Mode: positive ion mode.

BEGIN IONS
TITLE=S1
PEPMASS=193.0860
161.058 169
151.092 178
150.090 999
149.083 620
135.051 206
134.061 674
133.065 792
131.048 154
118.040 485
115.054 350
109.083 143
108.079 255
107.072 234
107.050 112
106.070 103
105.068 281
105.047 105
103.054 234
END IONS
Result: Ion formula C11H13O3+; adduct and structure open. Retention 2.7 min.

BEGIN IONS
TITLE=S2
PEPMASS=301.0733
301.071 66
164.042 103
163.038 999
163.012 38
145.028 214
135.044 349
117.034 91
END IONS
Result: C13H15O8+; most likely C13H14O8 as [M+H]+. No structure assigned. The selected precursor is its M+2 isotope peak. Retention 3.0 min.

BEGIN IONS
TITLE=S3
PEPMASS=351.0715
265.068 56
247.061 140 C13H11O5+ (C3H4O4 lost)
187.025 50 C7H7O6+ (C9H8O3 lost)
148.045 98
147.044 999 C9H7O2+
119.050 137
87.005 27
END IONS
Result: Best ion formula, uncertain: C16H15O9+. Retention 3.6 min.

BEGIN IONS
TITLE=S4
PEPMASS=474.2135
474.209 95 C25H32NO8+ precursor
459.277 50
328.178 35
291.088 47
209.156 119
207.140 68
177.113 40
166.123 191 C10H16NO+
153.087 44
149.096 86 C10H13O+
148.047 123
147.044 999 C9H7O2+
133.088 58
127.038 55
123.080 37
121.065 286 C8H9O+
95.086 36
89.060 59 C4H9O2+
END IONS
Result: C25H32NO8+; most likely C25H31NO8 as [M+H]+. No structure assigned. Class: Cinnamic acids and derivatives. Retention 3.6 min.
Candidates for C25H31NO8 [M+H]+, with the chance of each: CN(C)CCc1ccc(OC2OC(COC(=O)C=Cc3ccc(O)cc3)C(O)C(O)C2O)cc1 (in silico) (0.19); other (0.81)

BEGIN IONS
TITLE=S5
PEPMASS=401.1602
217.088 12
165.045 19
164.042 103
163.039 999 C9H7O3+
145.029 114 C9H5O2+
136.047 10
135.044 116 C8H7O2+
117.033 26
END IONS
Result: Best ion formula, uncertain: C22H25O7+. Retention 3.6 min.

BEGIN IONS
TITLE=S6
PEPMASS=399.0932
164.043 107
163.039 999 C9H7O3+
145.028 100 C9H5O2+
136.046 13
135.045 120 C8H7O2+
117.032 26
END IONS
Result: C17H19O11+; most likely C17H18O11 as [M+H]+. No structure assigned. Retention 3.7 min.
Candidates for C17H18O11 [M+H]+, with the chance of each: O=C(C=Cc1ccc(O)c(O)c1)OC1C(O)C2OC(C(=O)O)(OC2CO)C1O (0.07); O=C(C=Cc1ccc(O)c(O)c1)OC1C(O)C2OC(C(=O)O)(OCC2O)C1O (0.03); other (0.90)

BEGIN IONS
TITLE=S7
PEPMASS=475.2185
314.138 128
210.157 197
209.154 999 C13H21O2+
207.139 267 C13H19O2+
191.144 366 C13H19O+
177.056 219
173.134 89
153.091 220 C9H13O2+
151.111 188 C10H15O+
150.100 116
149.096 962 C10H13O+
137.096 86 C9H13O+
127.039 148 C6H7O3+
125.095 408 C8H13O+
123.079 182
121.100 87
107.085 87 C8H11+
95.086 130 C7H11+
END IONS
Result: C22H35O11+; most likely C22H34O11 as [M+H]+. No structure assigned. Retention 3.7 min.

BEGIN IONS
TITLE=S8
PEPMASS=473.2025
209.155 496
208.142 150
207.137 999 C13H19O2+
191.143 132 C13H19O+
189.128 328 C13H17O+
177.058 106
165.128 135 C11H17O+
161.134 207
153.093 121
151.148 132 C11H19+
149.096 946 C10H13O+
135.117 252 C10H15+
127.040 164
125.095 109
123.081 663 C8H11O+
121.100 133
119.085 110 C9H11+
95.086 600 C7H11+
END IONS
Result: C22H33O11+; most likely C22H32O11 as [M+H]+. No structure assigned. Retention 3.7 min.

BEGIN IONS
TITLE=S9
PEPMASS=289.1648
287.055 999
217.122 191 C14H17O2+ (H8O4 lost)
199.113 152
193.122 270 C12H17O2+ (C2H8O4 lost)
189.128 143 C13H17O+ (CH8O5 lost)
175.112 355 C12H15O+ (C2H10O5 lost)
171.118 128
169.122 180 C10H17O2+ (C4H8O4 lost)
165.128 259 C11H17O+ (C3H8O5 lost)
157.101 173 C12H13+ (C2H12O6 lost)
147.116 609 C11H15+ (C3H10O6 lost)
135.080 199 C9H11O+ (C5H14O5 lost)
133.101 218 C10H13+ (C4H12O6 lost)
121.065 217 C8H9O+ (C6H16O5 lost)
111.081 169 C7H11O+ (C7H14O5 lost)
109.064 139 C7H9O+ (C7H16O5 lost)
105.069 243 C8H9+ (C6H16O6 lost)
93.071 227 C7H9+ (C7H16O6 lost)
END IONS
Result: C14H25O6+; most likely C14H24O6 as [M+H]+. No structure assigned. Retention 3.8 min.
Candidates for C14H24O6 [M+H]+, with the chance of each: 3,10-dihydroxy-4,9-dimethyldodec-6-enedioic acid, CC(CC=CCC(C)C(O)CC(=O)O)C(O)CC(=O)O (0.48); other (0.52)

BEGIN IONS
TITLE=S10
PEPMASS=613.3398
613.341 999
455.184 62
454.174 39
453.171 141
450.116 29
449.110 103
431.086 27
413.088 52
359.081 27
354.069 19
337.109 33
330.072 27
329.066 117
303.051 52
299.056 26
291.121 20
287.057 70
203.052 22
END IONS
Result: Best ion formula, uncertain: C26H54NaO14+. This ion alone may not settle the call. Retention 3.9 min.

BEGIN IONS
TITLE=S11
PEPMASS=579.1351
577.318 13
577.154 108
457.109 49
434.120 20
433.116 80
416.109 13
415.105 98
397.094 47
367.083 13
343.081 22
337.069 32
314.073 40
313.071 284 C17H13O6+
295.064 13
283.058 23
273.068 28
272.064 180
271.060 999 C15H11O5+
END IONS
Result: Best ion formula, uncertain: C26H27O15+. Retention 4.0 min.

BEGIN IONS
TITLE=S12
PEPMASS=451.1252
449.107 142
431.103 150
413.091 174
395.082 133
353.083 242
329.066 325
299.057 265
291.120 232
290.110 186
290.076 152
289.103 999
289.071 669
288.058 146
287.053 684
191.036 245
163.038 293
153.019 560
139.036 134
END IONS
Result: Best ion formula, uncertain: C21H23O11+. Retention 4.0 min.

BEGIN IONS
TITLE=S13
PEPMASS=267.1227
249.115 51
222.121 102
221.117 946 C13H17O3+ (CH2O2 lost)
217.088 72
205.094 44
191.066 36
190.062 207 C11H10O3+•
173.059 131 C11H9O2+ (C3H10O3 lost)
165.053 210
161.062 81
156.055 48
155.061 59
152.043 68
151.039 999 C8H7O3+ (C6H12O2 lost)
145.066 112 C10H9O+ (C4H10O4 lost)
137.058 101
123.044 88 C7H7O2+ (C7H12O3 lost)
117.066 40
END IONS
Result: C14H19O5+; most likely C14H18O5 as [M+H]+. No structure assigned. This scan alone may not settle the call. Retention 4.0 min.

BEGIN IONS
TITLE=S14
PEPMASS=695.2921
678.284 255
677.282 485 C35H41N4O10+ (H2O lost)
646.255 226
645.256 509 C34H37N4O9+ (CH6O2 lost)
627.247 124 C34H35N4O8+ (CH8O3 lost)
618.264 112 C30H40N3O11+ (C5H3N lost)
617.259 219 C33H37N4O8+ (C2H6O3 lost)
514.219 130 C26H32N3O8+ (C9H11NO3 lost)
512.203 156 C26H30N3O8+ (C9H13NO3 lost)
482.195 323 C30H28NO5+
481.182 255 C22H29N2O10+
480.177 293 C25H26N3O7+
374.143 216
373.140 999 C19H21N2O6+
341.114 617 C18H17N2O5+
313.120 154 C20H15N3O+•
164.071 202 C9H10NO2+
136.075 414 C8H10NO+
END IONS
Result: Best ion formula, uncertain: C35H43N4O11+. Class: Tetrapyrroles and derivatives. Retention 4.0 min.
Candidates for C35H42N4O11 [M+H]+, with the chance of each: COC(=O)C1C(=O)c2c([nH]c(Cc3[nH]c(C(=O)O)c(C)c3CCO)c2C)C1c1[nH]c(CC2NC(=O)C(C(O)CO)=C2C)c(C)c1CCC(=O)O (in silico) (0.11); other (0.89)

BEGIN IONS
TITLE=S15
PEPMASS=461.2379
287.055 194
213.185 84 C13H25O2+
196.177 31
195.175 176 C13H23O+
178.167 174
177.164 999 C13H21+
149.131 40
145.051 35
137.133 85 C10H17+
135.117 72 C10H15+
127.039 58 C6H7O3+
125.096 48 C8H13O+
121.101 227 C9H13+
111.081 37
109.101 31
107.086 104 C8H11+
99.080 55 C6H11O+
95.085 50 C7H11+
END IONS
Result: C22H37O10+; most likely C22H36O10 as [M+H]+. No structure assigned. Retention 4.2 min.

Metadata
Source given for the study: food metagenome
Mass spectrometer: maXis
Study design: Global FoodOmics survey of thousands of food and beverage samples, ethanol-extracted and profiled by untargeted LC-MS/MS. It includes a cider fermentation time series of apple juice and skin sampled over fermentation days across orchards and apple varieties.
Material: food
Extract: ethanol-water
Method: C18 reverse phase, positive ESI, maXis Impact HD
Dataset: GFOP - Food - Plate1-26;28
MassIVE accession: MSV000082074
